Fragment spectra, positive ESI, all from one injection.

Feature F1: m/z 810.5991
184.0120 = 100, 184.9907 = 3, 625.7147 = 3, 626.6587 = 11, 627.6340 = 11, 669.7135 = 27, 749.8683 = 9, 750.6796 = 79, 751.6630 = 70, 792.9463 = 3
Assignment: Tentative composition C46H85NO8P+. A better scan would help confirm this. Some main peaks are unassigned, so the spectrum may be mixed. Elutes at 61.4 min.

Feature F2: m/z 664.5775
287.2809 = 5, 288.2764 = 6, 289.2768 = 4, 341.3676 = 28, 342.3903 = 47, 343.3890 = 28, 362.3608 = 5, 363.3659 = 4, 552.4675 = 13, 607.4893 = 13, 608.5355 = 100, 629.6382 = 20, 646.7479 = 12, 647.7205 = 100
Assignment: Tentative composition C41H76NO5+. The selected precursor is its M+2 isotope peak. Elutes at 62.3 min.

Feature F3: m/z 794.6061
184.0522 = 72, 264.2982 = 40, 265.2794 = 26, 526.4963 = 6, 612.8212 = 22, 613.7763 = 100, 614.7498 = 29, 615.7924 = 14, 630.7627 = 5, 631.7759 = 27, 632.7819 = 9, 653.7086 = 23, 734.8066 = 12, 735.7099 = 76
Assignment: Tentative composition C46H85NO7P+. Some main peaks are unassigned, so the spectrum may be mixed. Elutes at 61.7 min.

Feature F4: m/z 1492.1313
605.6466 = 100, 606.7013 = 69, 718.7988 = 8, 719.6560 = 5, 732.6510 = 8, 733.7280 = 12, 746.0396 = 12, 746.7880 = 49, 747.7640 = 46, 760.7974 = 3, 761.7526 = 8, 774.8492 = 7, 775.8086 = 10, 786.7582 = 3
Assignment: Composition C82H161N2O16P2+; not identified further. This ion alone may not settle the call. Some main peaks are unassigned, so the spectrum may be mixed. Elutes at 60.2 min.

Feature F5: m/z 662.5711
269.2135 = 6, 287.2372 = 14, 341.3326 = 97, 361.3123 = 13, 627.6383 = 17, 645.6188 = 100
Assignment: Composition C41H76NO5+; not identified further. A better scan would help confirm this. Some main peaks are unassigned, so the spectrum may be mixed. Elutes at 62.2 min.

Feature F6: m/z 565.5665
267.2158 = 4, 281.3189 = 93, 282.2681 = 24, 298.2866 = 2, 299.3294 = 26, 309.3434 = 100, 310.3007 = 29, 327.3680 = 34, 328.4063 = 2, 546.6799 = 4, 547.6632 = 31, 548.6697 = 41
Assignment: Composition C36H73N2O2+; not identified further. A better scan would help confirm this. Elutes at 61.1 min.

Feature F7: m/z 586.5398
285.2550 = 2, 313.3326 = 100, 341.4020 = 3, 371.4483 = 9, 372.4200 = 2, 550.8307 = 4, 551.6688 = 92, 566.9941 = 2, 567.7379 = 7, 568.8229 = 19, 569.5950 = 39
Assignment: Tentative composition C35H72NO5+. A better scan would help confirm this. Some main peaks are unassigned, so the spectrum may be mixed. Elutes at 61.5 min.

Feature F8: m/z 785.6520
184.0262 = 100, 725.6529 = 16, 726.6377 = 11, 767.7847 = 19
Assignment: Tentative composition C45H90N2O6P+. A better scan would help confirm this. Elutes at 61.5 min.

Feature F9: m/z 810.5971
146.9818 = 63 (C2H5NaO4P+), 184.0734 = 100, 467.2538 = 3, 605.5507 = 35 (C39H73O4+), 627.5318 = 91, 628.5390 = 4, 751.5240 = 67 (C41H77NaO8P+ (loss of C3H9N)), 752.5341 = 2, 810.5978 = 47 (C44H86NNaO8P+ precursor)
Assignment: Composition C44H86NNaO8P+; not identified further. A better scan would help confirm this. (p = 0.93). Elutes at 62.4 min.

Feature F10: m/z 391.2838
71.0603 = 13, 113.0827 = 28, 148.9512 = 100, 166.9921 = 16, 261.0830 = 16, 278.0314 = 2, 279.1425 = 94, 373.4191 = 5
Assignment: Tentative composition C24H39O4+. A better scan would help confirm this. Some main peaks are unassigned, so the spectrum may be mixed. Elutes at 61.3 min.

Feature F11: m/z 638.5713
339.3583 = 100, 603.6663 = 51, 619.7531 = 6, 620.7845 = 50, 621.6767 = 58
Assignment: Tentative composition C39H76NO5+. A better scan would help confirm this. Some main peaks are unassigned, so the spectrum may be mixed. Elutes at 62.1 min.

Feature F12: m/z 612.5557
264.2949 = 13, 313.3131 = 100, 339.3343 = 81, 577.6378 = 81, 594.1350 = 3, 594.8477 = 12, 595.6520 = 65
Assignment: Composition C37H74NO5+; not identified further. A better scan would help confirm this. Elutes at 61.8 min.

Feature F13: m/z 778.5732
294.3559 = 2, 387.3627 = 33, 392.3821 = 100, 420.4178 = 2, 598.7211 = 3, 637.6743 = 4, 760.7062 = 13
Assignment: Tentative composition C45H81NO7P+. Some main peaks are unassigned, so the spectrum may be mixed. Elutes at 60.7 min.

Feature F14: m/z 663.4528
439.2030 = 14 (C26H32O4P+), 495.2656 = 100 (C30H40O4P+ (loss of C12H24)), 551.3287 = 73 (C34H48O4P+ (loss of C8H16)), 607.3912 = 20 (C38H56O4P+ (loss of C4H8))
Assignment: Likely Tris(2,4-di-tert-butylphenyl)phosphate, CC(C)(C)c1ccc(OP(=O)(Oc2ccc(C(C)(C)C)cc2C(C)(C)C)Oc2ccc(C(C)(C)C)cc2C(C)(C)C)c(C(C)(C)C)c1 (C42H63O4P, [M+H]+). (p = 0.80). Elutes at 60.2 min.
Possible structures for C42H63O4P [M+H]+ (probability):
  Tris(2,4-di-tert-butylphenyl)phosphate, CC(C)(C)c1ccc(OP(=O)(Oc2ccc(C(C)(C)C)cc2C(C)(C)C)Oc2ccc(C(C)(C)C)cc2C(C)(C)C)c(C(C)(C)C)c1: 80%
  tris(3,5-ditert-butylphenyl) phosphate, CC(C)(C)c1cc(OP(=O)(Oc2cc(C(C)(C)C)cc(C(C)(C)C)c2)Oc2cc(C(C)(C)C)cc(C(C)(C)C)c2)cc(C(C)(C)C)c1: 4%
  none of these: 16%

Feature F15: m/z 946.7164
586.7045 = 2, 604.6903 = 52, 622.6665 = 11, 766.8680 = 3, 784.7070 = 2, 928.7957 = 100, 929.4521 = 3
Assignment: Composition C52H100NO13+; not identified further. A better scan would help confirm this. Some main peaks are unassigned, so the spectrum may be mixed. Elutes at 60.6 min.

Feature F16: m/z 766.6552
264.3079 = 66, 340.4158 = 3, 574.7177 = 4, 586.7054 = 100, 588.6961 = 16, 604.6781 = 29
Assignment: Composition C46H88NO7+; not identified further. A better scan would help confirm this. Some main peaks are unassigned, so the spectrum may be mixed. Elutes at 61.9 min.

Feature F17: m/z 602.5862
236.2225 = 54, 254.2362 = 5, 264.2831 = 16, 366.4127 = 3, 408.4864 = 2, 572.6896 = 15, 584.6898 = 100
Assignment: Composition C40H76NO2+; not identified further. A better scan would help confirm this. Some main peaks are unassigned, so the spectrum may be mixed. Elutes at 62.4 min.

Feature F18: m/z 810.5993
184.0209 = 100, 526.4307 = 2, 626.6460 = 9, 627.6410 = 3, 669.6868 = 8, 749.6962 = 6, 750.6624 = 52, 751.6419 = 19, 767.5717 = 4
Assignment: Tentative composition C46H85NO8P+. Elutes at 60.3 min.

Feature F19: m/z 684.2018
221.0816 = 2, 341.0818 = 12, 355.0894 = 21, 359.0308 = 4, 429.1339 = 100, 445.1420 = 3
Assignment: Reads as siloxane background ion. A better scan would help confirm this. (p = 0.93). Elutes at 61.6 min.

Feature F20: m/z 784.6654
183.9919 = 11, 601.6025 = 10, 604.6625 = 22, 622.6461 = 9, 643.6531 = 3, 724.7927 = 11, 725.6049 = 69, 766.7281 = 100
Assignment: Composition C46H90NO8+; not identified further. A better scan would help confirm this. Some main peaks are unassigned, so the spectrum may be mixed. Elutes at 61.8 min.

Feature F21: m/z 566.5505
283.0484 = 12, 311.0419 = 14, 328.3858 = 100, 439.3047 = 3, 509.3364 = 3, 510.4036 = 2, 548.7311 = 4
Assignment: Tentative composition C36H72NO3+. Some main peaks are unassigned, so the spectrum may be mixed. Elutes at 62.2 min.

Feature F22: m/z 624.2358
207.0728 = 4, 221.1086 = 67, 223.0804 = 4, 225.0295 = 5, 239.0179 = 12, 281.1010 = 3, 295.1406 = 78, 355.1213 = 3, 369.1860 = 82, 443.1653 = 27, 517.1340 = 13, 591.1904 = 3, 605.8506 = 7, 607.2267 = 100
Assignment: Reads as siloxane background ion. A better scan would help confirm this. (p = 0.93). Elutes at 62.2 min.

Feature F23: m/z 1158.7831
527.1580 = 1, 996.7311 = 11 (C54H103NNaO13+ (loss of C6H10O5)), 997.7350 = 5, 1158.7838 = 100 (C60H113NNaO18+ precursor)
Assignment: Tentatively CCCCCCCCCCCCCC=CC(O)C(COC1OC(CO)C(O)C(OC2OC(CO)C(O)C(O)C2O)C1OC1OC(CO)C(O)C(O)C1O)NC(=O)CCCCCCCCCCCCCCCCCCCCCCC or a related isomer (C60H113NO18, [M+Na]+). (p = 0.52). Elutes at 62.1 min.
Possible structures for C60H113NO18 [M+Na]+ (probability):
  CCCCCCCCCCCCCC=CC(O)C(COC1OC(CO)C(O)C(OC2OC(CO)C(O)C(O)C2O)C1OC1OC(CO)C(O)C(O)C1O)NC(=O)CCCCCCCCCCCCCCCCCCCCCCC: 33%
  CCCCCCCCCCCCCC=CC(O)C(COC1OC(COC2OC(CO)C(OC3OC(CO)C(O)C(O)C3O)C(O)C2O)C(O)C(O)C1O)NC(=O)CCCCCCCCCCCCCCCCCCCCCCC: 9%
  CCCCCCCCCCCCCC=CC(O)C(COC1OC(CO)C(OC2OC(CO)C(OC3OC(CO)C(O)C(O)C3O)C(O)C2O)C(O)C1O)NC(=O)CCCCCCCCCCCCCCCCCCCCCCC: 7%
  iGb3Cer d18:1/24:0, CCCCCCCCCCCCCC=CC(O)C(COC1OC(CO)C(OC2OC(CO)C(O)C(OC3OC(CO)C(O)C(O)C3O)C2O)C(O)C1O)NC(=O)CCCCCCCCCCCCCCCCCCCCCCC: 5%
  none of these: 46%

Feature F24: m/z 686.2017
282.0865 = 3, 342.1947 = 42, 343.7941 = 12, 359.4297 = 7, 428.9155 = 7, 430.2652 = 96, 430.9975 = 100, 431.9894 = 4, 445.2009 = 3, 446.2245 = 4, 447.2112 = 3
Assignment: Reads as siloxane background ion. A better scan would help confirm this. (p = 0.93). Elutes at 61.7 min.

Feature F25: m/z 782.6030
146.9819 = 24, 184.0736 = 76 (C5H15NO4P+), 294.3155 = 5 (C20H40N+), 295.3190 = 5, 389.3058 = 52 (C25H41O3+), 390.3089 = 100, 391.3118 = 69, 392.2906 = 11 (C20H43NO4P+), 393.2960 = 18, 394.2983 = 9, 577.5190 = 11 (C37H69O4+), 599.5004 = 26 (C39H67O4+ (loss of C6H18NO3P)), 600.5051 = 5, 723.4893 = 15
Assignment: Tentative composition C45H85NO7P+. A better scan would help confirm this. (p = 0.73). Elutes at 61.6 min.

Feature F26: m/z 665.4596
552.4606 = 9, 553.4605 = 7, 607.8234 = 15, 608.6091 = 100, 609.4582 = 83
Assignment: Tentative composition C42H64O4P+. The selected precursor is its M+2 isotope peak. Elutes at 60.8 min.

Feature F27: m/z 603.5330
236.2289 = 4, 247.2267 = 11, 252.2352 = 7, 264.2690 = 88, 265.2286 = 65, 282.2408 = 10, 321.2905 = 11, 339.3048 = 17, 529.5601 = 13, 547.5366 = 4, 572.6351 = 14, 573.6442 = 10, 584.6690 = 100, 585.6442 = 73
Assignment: Tentative composition C39H71O4+. A better scan would help confirm this. Some main peaks are unassigned, so the spectrum may be mixed. Elutes at 62.2 min.

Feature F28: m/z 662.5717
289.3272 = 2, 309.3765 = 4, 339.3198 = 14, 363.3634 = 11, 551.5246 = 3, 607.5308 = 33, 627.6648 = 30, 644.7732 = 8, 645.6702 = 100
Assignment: Tentative composition C41H76NO5+. Some main peaks are unassigned, so the spectrum may be mixed. Elutes at 61.2 min.

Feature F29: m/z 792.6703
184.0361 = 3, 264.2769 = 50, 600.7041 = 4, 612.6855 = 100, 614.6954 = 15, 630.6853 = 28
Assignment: Composition C48H90NO7+; not identified further. A better scan would help confirm this. Some main peaks are unassigned, so the spectrum may be mixed. Elutes at 61.8 min.

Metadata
Organism: Homo sapiens
Instrument: LTQ Orbitrap Velos
Study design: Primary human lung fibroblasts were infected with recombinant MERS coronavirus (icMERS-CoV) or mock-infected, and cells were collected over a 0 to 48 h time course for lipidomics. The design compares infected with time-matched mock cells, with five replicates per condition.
Treatment: mock infection (no virus)
Material: primary lung fibroblasts
Method: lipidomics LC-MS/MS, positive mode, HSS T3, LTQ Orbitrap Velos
Time: 0 h
Title: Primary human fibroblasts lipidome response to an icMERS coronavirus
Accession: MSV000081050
